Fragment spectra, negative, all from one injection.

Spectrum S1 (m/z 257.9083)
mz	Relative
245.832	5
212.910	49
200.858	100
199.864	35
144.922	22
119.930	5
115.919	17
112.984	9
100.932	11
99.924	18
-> Likely inorganic or metal-containing ion. Confidence 0.80. Retention time: 8.9 min. Collision energy 21.5.

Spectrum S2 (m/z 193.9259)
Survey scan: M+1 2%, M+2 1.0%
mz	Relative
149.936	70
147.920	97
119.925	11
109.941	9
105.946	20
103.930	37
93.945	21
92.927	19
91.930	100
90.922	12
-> Likely inorganic or metal-containing ion. Confidence 0.80. Retention time: 9.1 min. Collision energy 21.5.

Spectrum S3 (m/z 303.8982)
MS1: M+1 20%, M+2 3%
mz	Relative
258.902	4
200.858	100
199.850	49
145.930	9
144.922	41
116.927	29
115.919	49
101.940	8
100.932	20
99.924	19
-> Likely inorganic or metal-containing ion. Confidence 0.80. Retention time: 8.9 min. Collision energy 21.5.

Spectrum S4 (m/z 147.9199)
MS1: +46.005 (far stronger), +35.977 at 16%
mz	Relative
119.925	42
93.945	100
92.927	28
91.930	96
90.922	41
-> Likely inorganic or metal-containing ion. Confidence 0.80. Retention time: 9.0 min. Collision energy 21.5.

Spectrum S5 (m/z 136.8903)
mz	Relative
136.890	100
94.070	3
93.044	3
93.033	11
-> Likely inorganic or metal-containing ion. This scan alone may not settle the call. Confidence 0.78. Retention time: 9.0 min. Collision energy 21.5.

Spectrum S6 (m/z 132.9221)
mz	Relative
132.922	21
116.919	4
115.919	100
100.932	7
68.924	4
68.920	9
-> Likely inorganic or metal-containing ion. Confidence 0.80. Retention time: 9.2 min. Collision energy 21.5.

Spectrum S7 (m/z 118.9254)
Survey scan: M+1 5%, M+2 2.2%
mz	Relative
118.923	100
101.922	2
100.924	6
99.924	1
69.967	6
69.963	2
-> Likely inorganic or metal-containing ion. Confidence 0.80. Retention time: 9.0 min. Collision energy 21.5.

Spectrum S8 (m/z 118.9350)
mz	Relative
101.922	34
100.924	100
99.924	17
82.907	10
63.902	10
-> Likely inorganic or metal-containing ion. This scan alone may not settle the call. Confidence 0.78. The spectrum may be mixed. Retention time: 9.0 min. Collision energy 21.5.

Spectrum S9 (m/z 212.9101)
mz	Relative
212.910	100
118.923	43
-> Likely inorganic or metal-containing ion. Confidence 0.80. Retention time: 8.9 min. Collision energy 21.5.

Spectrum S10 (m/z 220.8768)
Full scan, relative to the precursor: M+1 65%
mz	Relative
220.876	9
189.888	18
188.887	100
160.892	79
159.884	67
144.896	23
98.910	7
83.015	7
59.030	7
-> Likely inorganic or metal-containing ion. Confidence 0.80. Retention time: 9.0 min. Collision energy 21.5.

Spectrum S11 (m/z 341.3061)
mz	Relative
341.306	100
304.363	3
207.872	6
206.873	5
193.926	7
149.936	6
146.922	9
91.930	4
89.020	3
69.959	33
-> Ion formula probably C21H41O3-. This scan alone may not settle the call. The spectrum may be mixed. Retention time: 8.9 min. Collision energy 21.5.

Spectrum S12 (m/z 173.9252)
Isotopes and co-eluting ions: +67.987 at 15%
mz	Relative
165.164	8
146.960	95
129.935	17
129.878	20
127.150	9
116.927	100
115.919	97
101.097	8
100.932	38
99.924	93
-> Likely inorganic or metal-containing ion. Confidence 0.80. Retention time: 9.2 min. Collision energy 21.5.

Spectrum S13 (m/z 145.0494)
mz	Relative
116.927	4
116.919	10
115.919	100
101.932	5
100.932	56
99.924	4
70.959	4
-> Likely inorganic or metal-containing ion. Confidence 0.80. The spectrum may be mixed. Retention time: 9.2 min. Collision energy 21.5.

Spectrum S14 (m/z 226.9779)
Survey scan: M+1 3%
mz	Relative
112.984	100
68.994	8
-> Likely inorganic or metal-containing ion. This scan alone may not settle the call. Confidence 0.78. Retention time: 9.0 min. Collision energy 21.5.

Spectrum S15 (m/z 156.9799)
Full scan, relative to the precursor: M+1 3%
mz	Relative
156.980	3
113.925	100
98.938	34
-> Likely inorganic or metal-containing ion. Confidence 0.80. Retention time: 9.1 min. Collision energy 21.5.

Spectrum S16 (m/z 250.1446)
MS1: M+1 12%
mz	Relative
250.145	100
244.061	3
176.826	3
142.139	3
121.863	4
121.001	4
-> Likely inorganic or metal-containing ion. This scan alone may not settle the call. Confidence 0.78. Retention time: 9.1 min. Collision energy 21.5.

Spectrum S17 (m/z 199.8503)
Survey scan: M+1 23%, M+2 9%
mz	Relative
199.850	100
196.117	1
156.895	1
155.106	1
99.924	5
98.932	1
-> Likely inorganic or metal-containing ion. Confidence 0.65. Retention time: 8.9 min. Collision energy 21.5.

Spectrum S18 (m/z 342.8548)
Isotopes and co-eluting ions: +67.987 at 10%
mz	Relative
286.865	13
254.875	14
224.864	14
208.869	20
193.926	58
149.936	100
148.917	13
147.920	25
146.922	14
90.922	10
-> Likely inorganic or metal-containing ion. Confidence 0.80. Retention time: 8.9 min. Collision energy 21.5.

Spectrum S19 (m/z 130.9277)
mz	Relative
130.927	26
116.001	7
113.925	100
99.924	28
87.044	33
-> Likely inorganic or metal-containing ion. Confidence 0.80. Retention time: 9.2 min. Collision energy 21.5.

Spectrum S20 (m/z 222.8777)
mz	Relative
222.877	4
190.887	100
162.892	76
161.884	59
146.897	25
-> Likely inorganic or metal-containing ion. Confidence 0.80. Retention time: 8.9 min. Collision energy 21.5.

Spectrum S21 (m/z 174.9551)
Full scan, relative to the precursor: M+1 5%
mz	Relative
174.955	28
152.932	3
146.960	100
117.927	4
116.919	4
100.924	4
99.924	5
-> Likely inorganic or metal-containing ion. Confidence 0.80. Retention time: 9.0 min. Collision energy 21.5.

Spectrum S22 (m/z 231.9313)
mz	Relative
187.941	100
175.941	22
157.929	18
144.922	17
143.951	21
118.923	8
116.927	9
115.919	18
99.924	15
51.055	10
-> Likely inorganic or metal-containing ion. Confidence 0.80. Retention time: 9.0 min. Collision energy 21.5.

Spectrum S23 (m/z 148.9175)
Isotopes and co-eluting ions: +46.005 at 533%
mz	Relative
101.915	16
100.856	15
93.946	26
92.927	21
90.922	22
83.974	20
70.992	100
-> Likely inorganic or metal-containing ion. This scan alone may not settle the call. Confidence 0.78. Retention time: 9.0 min. Collision energy 21.5.

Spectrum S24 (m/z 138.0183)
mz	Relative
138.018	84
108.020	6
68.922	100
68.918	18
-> Likely inorganic or metal-containing ion. This scan alone may not settle the call. Confidence 0.78. Retention time: 9.0 min. Collision energy 21.5.

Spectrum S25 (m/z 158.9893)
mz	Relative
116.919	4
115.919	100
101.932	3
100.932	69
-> Likely inorganic or metal-containing ion. Confidence 0.80. The spectrum may be mixed. Retention time: 9.0 min. Collision energy 21.5.

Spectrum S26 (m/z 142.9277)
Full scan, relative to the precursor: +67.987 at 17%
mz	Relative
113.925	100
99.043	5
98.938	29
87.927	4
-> Likely inorganic or metal-containing ion. Confidence 0.65. Retention time: 9.0 min. Collision energy 21.5.

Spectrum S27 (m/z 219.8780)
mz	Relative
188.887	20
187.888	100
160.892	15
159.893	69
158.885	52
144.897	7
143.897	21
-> Likely inorganic or metal-containing ion. Confidence 0.80. Retention time: 9.0 min. Collision energy 21.5.

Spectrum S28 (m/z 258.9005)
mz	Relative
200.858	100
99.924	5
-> Likely inorganic or metal-containing ion. This scan alone may not settle the call. Confidence 0.78. Retention time: 8.9 min. Collision energy 21.5.

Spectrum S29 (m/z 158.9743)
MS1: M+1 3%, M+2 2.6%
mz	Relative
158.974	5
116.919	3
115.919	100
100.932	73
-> Likely inorganic or metal-containing ion. Confidence 0.80. Retention time: 9.2 min. Collision energy 21.5.

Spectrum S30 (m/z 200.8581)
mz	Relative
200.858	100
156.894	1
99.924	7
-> Likely inorganic or metal-containing ion. This scan alone may not settle the call. Confidence 0.78. Retention time: 8.9 min. Collision energy 21.5.

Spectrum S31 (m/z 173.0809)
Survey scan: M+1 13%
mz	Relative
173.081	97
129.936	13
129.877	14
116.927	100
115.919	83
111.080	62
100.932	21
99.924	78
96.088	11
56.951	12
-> Likely inorganic or metal-containing ion. Confidence 0.80. Retention time: 9.1 min. Collision energy 21.5.

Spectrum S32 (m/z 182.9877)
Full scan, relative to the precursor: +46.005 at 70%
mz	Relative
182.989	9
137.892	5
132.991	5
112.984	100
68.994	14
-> Likely inorganic or metal-containing ion. This scan alone may not settle the call. Confidence 0.78. Retention time: 9.2 min. Collision energy 21.5.

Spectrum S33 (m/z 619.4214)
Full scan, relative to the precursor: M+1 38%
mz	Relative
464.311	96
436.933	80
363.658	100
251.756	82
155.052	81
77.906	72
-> Ion formula probably C36H59O8-. Much of the strong signal is not assigned to this ion. Retention time: 9.0 min. Collision energy 21.5.

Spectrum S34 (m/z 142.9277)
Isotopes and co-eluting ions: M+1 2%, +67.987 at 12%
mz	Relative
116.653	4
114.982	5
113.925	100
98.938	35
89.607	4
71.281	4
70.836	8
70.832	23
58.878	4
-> Likely inorganic or metal-containing ion. This scan alone may not settle the call. Confidence 0.78. Retention time: 9.2 min. Collision energy 21.5.

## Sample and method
Organism or sample type: Solanum lycopersicum
MS platform: Thermo Q Exactive Plus Orbitrap
Study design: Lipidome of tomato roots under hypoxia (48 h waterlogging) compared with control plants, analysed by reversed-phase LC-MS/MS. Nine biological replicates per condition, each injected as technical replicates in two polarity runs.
Material: roots
Treatment: hypoxia (48 h waterlogging)
Strain: Moneymaker
Method: C30 reversed phase, negative mode
Extract: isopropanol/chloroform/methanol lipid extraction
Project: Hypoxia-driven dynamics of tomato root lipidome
